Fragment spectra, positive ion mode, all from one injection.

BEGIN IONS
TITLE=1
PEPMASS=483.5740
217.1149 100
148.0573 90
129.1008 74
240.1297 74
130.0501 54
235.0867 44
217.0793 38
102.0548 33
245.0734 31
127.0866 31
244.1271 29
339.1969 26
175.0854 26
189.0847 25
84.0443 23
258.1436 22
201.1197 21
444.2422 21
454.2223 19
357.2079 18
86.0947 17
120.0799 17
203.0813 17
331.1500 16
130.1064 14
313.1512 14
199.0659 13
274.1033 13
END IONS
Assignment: By mass alone: 120.0799 C8H10N+, 102.0548 C4H8NO2+, 86.0947 C5H12N+, 84.0443 C4H6NO+. Commonly read as 120.0799 (phenylalanine immonium), 86.0947 (leucine or isoleucine immonium), 84.0443 (glutamate or glutamine fragment), though other structures fit. It comes off at 3.1 min.

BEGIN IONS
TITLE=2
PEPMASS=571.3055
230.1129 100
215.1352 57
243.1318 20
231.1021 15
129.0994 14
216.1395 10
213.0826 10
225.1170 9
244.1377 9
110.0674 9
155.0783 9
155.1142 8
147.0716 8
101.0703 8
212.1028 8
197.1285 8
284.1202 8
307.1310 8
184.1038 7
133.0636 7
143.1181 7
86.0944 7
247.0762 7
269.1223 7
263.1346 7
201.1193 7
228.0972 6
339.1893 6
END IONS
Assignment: Likely formula C25H42N6O9 ([M+H]+, ion C25H43N6O9+). Class: Polypeptides. This scan alone may not settle the call. Confidence 0.92. It comes off at 3.0 min.
Ranked candidates for C25H42N6O9 [M+H]+: CCC(C)C(NC(=O)C(N)CCC(=O)O)C(=O)NC(C(=O)N1CCCC1C(=O)NC(CC(N)=O)C(=O)O)C(C)C, p=0.44; not listed, p=0.56
Peak formulas, by exact mass: 86.0944 = C5H12N+; 101.0703 = C4H9N2O+; 133.0636 = C9H9O+; 143.1181 = C7H15N2O+; 225.1170 = C6H17N4O5+

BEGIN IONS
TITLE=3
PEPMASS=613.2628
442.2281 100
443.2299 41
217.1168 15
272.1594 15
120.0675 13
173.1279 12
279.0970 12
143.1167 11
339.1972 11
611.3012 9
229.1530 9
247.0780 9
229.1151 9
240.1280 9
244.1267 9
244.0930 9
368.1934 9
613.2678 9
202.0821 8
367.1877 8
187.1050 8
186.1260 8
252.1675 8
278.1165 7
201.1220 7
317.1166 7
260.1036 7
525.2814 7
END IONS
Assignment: Unknown. It comes off at 3.1 min.

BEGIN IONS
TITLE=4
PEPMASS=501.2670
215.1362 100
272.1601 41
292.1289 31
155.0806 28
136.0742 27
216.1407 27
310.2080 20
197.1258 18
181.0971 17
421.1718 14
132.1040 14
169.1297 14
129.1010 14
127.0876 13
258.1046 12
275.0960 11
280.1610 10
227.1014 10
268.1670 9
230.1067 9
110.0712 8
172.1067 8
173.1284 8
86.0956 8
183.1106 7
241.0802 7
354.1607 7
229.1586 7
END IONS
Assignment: Tentative composition C21H37N6O8+. The call may need more than this one scan. Confidence 0.66. It comes off at 3.7 min.
Peak formulas, by exact mass: 86.0956 = C5H12N+; 110.0712 = C5H8N3+; 129.1010 = C6H13N2O+; 136.0742 = C8H10NO+; 155.0806 = C7H11N2O2+; 172.1067 = C7H14N3O2+; 173.1284 = C8H17N2O2+; 181.0971 = C9H13N2O2+; 183.1106 = C9H15N2O2+; 197.1258 = C10H17N2O2+; 215.1362 = C10H19N2O3+; 229.1586 = C16H21O+; 268.1670 = C18H22NO+; 275.0960 = C9H15N4O6+

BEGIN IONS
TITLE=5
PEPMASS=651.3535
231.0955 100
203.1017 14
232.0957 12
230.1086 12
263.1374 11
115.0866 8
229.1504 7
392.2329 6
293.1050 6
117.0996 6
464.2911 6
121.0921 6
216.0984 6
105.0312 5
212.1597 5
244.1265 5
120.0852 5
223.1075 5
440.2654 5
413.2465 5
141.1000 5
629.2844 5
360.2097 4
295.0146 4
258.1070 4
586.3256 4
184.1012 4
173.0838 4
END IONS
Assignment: By mass alone: 117.0996 C5H13N2O+, 115.0866 C5H11N2O+. It comes off at 4.0 min.

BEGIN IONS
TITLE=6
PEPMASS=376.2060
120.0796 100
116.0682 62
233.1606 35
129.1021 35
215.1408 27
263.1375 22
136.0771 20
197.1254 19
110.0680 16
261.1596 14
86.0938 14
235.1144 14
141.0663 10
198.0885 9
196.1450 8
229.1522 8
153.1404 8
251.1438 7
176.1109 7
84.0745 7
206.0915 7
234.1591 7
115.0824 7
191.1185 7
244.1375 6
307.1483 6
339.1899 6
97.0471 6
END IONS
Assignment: By mass alone: 116.0682 C5H10NO2+. It comes off at 3.4 min.

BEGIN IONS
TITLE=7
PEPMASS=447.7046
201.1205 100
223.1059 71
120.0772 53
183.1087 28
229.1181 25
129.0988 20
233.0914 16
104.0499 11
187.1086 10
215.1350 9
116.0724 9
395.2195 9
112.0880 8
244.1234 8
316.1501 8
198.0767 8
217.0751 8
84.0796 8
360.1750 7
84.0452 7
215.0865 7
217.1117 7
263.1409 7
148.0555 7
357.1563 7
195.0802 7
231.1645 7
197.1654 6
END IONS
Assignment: By mass alone: 84.0796 C5H10N+, 84.0452 C4H6NO+. It comes off at 3.1 min.

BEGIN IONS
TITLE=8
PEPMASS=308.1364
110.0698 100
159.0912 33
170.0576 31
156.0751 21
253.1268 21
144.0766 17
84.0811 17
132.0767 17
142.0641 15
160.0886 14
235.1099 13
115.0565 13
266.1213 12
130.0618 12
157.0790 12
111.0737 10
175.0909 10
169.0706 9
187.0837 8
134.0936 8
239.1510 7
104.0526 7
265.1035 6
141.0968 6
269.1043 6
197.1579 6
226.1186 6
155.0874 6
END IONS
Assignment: By mass alone: 142.0641 C10H8N+, 84.0811 C5H10N+. Commonly read as 84.0811 (lysine or pipecolate immonium), though other structures fit. It comes off at 3.0 min.

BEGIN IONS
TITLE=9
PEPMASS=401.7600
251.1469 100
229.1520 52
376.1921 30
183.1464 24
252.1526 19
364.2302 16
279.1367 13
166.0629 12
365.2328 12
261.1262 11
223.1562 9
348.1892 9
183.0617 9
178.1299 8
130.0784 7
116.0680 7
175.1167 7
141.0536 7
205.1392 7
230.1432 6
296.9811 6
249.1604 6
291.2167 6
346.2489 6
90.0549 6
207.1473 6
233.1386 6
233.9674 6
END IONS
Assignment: By mass alone: 116.0680 C5H10NO2+, 90.0549 C3H8NO2+. It comes off at 4.3 min.

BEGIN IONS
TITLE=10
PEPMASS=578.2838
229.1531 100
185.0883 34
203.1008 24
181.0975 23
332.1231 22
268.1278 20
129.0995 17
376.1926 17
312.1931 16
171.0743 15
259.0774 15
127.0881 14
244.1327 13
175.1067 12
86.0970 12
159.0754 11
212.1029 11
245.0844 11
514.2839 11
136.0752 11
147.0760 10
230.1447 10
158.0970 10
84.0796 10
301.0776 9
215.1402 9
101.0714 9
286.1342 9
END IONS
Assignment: By mass alone: 101.0714 C4H9N2O+, 86.0970 C5H12N+, 84.0796 C5H10N+. It comes off at 3.0 min.

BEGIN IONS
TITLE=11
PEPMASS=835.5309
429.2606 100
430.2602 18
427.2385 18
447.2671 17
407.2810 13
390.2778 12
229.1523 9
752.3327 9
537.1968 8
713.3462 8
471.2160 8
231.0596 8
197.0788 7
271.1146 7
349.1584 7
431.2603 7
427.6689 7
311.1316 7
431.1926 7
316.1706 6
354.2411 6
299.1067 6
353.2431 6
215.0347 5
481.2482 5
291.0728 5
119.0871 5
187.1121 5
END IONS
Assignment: Tentative composition C48H76NaO10+. Confidence 0.84. It comes off at 5.2 min.
Peak formulas, by exact mass: 197.0788 = C10H13O4+; 229.1523 = C14H22NaO+; 231.0596 = C11H12NaO4+; 311.1316 = C12H23O9+; 481.2482 = C27H38NaO6+

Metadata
Sample origin: Mus musculus
MS platform: maXis
Preparation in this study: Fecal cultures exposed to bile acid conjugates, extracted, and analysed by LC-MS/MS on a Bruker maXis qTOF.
Material: fecal culture
Method: LC-MS maXis
Dose: 50 uM
Treatment: Ile-conjugated bile acid
Title: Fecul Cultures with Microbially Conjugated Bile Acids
Tags: Bile acid
MassIVE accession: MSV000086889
